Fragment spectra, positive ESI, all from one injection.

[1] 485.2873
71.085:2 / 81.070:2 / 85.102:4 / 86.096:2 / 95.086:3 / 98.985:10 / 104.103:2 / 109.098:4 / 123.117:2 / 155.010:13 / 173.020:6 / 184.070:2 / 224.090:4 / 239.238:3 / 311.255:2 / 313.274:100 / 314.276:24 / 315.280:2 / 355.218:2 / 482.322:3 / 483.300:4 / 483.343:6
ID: A weak lead: LPG 16:0, C22H45O9P, [M+H]+. (p = 0.68). Retention 444 s.
Peak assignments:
313.274 C19H37O3+
173.020 C3H10O6P+
155.010 C3H8O5P+
98.985 H4O4P+

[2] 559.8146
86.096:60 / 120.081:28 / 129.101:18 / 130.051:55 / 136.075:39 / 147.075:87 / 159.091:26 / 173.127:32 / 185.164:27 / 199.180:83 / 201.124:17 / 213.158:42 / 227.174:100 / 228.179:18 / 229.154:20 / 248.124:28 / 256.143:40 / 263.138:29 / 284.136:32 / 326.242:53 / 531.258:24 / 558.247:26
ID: Small ions: 147.075 C5H11N2O3+, 86.096 C5H12N+. Often a marker: 86.096 (leucine or isoleucine immonium); isomers are possible. No confident formula. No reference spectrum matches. Retention 293 s.

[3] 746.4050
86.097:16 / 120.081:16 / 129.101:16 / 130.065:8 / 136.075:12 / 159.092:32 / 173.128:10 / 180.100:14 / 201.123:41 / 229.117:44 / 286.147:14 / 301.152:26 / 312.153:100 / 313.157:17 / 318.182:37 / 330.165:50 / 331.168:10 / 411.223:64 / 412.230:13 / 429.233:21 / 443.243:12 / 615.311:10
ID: Small ions: 130.065 C9H8N+, 86.097 C5H12N+. Often a marker: 86.097 (leucine or isoleucine immonium); isomers are possible. No confident formula. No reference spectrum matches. Retention 299 s.

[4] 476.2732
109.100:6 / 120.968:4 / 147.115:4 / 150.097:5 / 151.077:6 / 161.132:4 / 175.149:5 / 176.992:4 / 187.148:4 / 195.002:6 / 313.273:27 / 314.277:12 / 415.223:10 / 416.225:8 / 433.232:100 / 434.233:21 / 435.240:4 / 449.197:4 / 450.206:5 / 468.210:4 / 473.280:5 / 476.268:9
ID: Probably PE O-16:0, C21H44NO7P, as [M+Na]+. This ion alone may not settle the call. (p = 0.72). Retention 421 s.
Peak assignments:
476.268 precursor
433.232 C19H39NaO7P+
415.223 C19H37NaO6P+
313.273 C19H37O3+
195.002 C3H9NaO6P+
187.148 C14H19+
161.132 C12H17+

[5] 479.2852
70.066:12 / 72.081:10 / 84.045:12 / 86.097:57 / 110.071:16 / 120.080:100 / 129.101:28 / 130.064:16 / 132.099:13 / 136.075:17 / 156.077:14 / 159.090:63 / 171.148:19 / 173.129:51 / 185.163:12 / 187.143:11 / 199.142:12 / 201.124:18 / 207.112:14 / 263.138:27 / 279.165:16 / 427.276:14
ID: Small ions: 159.090 C10H11N2+, 86.097 C5H12N+, 72.081 C4H10N+, 70.066 C4H8N+. Often a marker: 159.090 (tryptophan immonium), 86.097 (leucine or isoleucine immonium); isomers are possible. No confident formula. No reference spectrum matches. Retention 275 s.

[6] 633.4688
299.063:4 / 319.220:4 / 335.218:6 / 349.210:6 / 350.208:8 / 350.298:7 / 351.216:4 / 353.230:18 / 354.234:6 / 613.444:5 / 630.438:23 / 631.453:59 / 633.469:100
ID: Ion C36H66NaO7+, likely [M+Na]+ of C36H66O7; structure open. Retention 518 s.

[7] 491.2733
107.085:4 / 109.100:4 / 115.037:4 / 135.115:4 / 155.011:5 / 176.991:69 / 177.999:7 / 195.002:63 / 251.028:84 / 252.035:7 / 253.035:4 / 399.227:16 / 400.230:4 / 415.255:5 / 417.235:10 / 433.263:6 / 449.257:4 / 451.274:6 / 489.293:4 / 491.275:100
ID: A weak lead: LPG O-16:1, C22H45O8P, [M+Na]+. (p = 0.69). Retention 458 s.
Peak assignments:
491.275 precursor
417.235 C19H39NaO6P+
415.255 C20H41NaO5P+
251.028 C6H13NaO7P+
195.002 C3H9NaO6P+
176.991 C3H7NaO5P+
115.037 C3H8NaO3+
109.100 C8H13+
107.085 C8H11+

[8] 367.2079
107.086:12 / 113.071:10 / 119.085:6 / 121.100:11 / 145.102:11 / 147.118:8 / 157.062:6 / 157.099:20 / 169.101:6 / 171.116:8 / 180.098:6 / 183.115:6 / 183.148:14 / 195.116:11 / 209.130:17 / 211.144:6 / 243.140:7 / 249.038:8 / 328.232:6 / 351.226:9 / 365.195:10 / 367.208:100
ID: Small ions: 171.116 C13H15+, 169.101 C13H13+, 119.085 C9H11+, 113.071 C5H9N2O+, 107.086 C8H11+. No confident formula. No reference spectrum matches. Retention 309 s.

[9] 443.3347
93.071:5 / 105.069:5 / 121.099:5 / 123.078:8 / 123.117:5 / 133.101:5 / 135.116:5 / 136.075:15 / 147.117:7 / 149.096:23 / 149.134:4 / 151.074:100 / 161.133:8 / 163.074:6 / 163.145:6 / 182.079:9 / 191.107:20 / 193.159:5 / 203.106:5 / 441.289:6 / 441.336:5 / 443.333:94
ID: Small ions: 161.133 C12H17+, 149.096 C10H13O+, 147.117 C11H15+, 133.101 C10H13+, 123.117 C9H15+. No confident formula. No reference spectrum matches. Retention 494 s.

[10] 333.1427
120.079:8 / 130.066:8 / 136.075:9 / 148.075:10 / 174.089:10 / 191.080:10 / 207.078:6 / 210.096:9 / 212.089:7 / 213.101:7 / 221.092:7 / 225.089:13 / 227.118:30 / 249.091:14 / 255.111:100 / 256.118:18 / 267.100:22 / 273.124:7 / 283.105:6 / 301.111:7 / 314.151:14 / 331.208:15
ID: Small ions: 130.066 C9H8N+. Tentative formulas, best first: C17H21N2O5+ (score 0.40, explains 75%). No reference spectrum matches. Retention 276 s.

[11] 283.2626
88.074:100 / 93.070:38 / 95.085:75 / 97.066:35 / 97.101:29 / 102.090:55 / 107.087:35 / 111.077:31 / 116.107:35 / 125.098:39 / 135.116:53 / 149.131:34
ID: Tentative composition C18H35O2+. The call may need more than this one scan. Some main peaks are unassigned, so the spectrum may be mixed. Retention 539 s.

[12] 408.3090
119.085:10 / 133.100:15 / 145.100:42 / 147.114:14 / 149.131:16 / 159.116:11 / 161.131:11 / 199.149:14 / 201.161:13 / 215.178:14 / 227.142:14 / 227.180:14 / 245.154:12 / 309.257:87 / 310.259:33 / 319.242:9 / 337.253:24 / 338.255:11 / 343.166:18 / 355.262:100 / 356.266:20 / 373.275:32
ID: Tentative composition C24H42NO4+. This ion alone may not settle the call. (p = 0.53). Retention 387 s.
Peak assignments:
355.262 C24H35O2+
337.253 C24H33O+
319.242 C24H31+
309.257 C23H33+
215.178 C16H23+
159.116 C12H15+
149.131 C11H17+
145.100 C11H13+
133.100 C10H13+
119.085 C9H11+

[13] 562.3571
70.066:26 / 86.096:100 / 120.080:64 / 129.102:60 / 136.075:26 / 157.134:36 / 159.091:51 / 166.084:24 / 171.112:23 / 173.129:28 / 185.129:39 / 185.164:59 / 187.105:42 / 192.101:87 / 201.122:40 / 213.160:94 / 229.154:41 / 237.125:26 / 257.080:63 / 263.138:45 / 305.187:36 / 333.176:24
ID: Ion C29H48N5O6+, likely [M+H]+ of C29H47N5O6; structure open. Class: Polypeptides. A better scan would help confirm this. (p = 0.91). Retention 287 s.
Peak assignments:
333.176 C13H25N4O6+
263.138 C14H19N2O3+
229.154 C11H21N2O3+
213.160 C11H21N2O2+
201.122 C9H17N2O3+
192.101 C11H14NO2+
185.164 C10H21N2O+
185.129 C9H17N2O2+
173.129 C8H17N2O2+
171.112 C8H15N2O2+
159.091 C10H11N2+
157.134 C8H17N2O+
136.075 C8H10NO+
86.096 C5H12N+
70.066 C4H8N+

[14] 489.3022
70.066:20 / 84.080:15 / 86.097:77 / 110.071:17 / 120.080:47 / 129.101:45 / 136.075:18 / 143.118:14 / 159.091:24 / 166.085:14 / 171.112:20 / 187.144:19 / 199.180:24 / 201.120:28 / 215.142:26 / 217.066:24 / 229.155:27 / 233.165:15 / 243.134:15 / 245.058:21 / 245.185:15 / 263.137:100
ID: Tentative composition C26H41N4O5+. A better scan would help confirm this. (p = 0.72). Retention 273 s.
Peak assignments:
263.137 C14H19N2O3+
245.185 C12H25N2O3+
245.058 C17H9O2+
243.134 C11H19N2O4+
233.165 C14H21N2O+
229.155 C11H21N2O3+
215.142 C15H19O+
199.180 C11H23N2O+
187.144 C9H19N2O2+
171.112 C8H15N2O2+
166.085 C9H12NO2+
159.091 C10H11N2+
143.118 C7H15N2O+
136.075 C8H10NO+
110.071 C5H8N3+
86.097 C5H12N+
84.080 C5H10N+

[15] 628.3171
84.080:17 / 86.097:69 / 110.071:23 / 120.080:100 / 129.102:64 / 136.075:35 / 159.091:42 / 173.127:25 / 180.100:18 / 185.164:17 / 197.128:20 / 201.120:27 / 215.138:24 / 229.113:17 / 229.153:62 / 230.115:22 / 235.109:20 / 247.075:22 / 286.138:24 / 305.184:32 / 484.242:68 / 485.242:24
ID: Small ions: 159.091 C10H11N2+, 86.097 C5H12N+, 84.080 C5H10N+. Often a marker: 159.091 (tryptophan immonium), 86.097 (leucine or isoleucine immonium), 84.080 (lysine or pipecolate immonium); isomers are possible. No confident formula. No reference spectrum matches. Retention 275 s.

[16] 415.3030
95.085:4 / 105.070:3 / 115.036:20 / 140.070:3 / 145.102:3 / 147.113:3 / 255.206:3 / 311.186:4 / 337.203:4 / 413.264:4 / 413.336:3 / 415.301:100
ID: Small ions: 140.070 C7H10NO2+, 105.070 C8H9+, 95.085 C7H11+. No confident formula. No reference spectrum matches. Retention 431 s.

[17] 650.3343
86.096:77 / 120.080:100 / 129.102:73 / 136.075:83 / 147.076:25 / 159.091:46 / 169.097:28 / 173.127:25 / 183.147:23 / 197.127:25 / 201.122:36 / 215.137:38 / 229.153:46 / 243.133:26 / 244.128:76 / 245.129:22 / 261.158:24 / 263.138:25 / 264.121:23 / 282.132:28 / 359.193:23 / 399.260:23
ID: Small ions: 159.091 C10H11N2+, 86.096 C5H12N+. Often a marker: 159.091 (tryptophan immonium), 86.096 (leucine or isoleucine immonium); isomers are possible. No confident formula. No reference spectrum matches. Retention 275 s.

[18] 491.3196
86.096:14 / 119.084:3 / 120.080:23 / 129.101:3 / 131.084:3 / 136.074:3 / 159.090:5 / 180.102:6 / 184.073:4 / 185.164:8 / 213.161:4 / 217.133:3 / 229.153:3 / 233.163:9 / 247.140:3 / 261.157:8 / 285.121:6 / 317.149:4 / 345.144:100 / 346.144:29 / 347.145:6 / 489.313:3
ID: Tentative composition C26H43N4O5+. A better scan would help confirm this. Some main peaks are unassigned, so the spectrum may be mixed. Retention 290 s.

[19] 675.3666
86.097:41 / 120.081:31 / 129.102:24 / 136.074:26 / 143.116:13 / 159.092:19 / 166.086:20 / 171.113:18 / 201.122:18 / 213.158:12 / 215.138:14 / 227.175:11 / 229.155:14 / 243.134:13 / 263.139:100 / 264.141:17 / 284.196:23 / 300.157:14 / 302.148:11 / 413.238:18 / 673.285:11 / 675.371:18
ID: Small ions: 86.097 C5H12N+. Often a marker: 86.097 (leucine or isoleucine immonium); isomers are possible. No confident formula. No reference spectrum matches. Retention 276 s.

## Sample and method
Source: Rattus norvegicus
Acquired on: impact
Preparation in this study: Cecal contents weighed and extracted with added solvent in deep-well plate; C18 reversed-phase UHPLC, Bruker maXis Impact, positive mode LC-MS/MS.
Material: cecal content
Method: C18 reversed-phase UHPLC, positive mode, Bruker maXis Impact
Tags: GNPS, Metabolomics
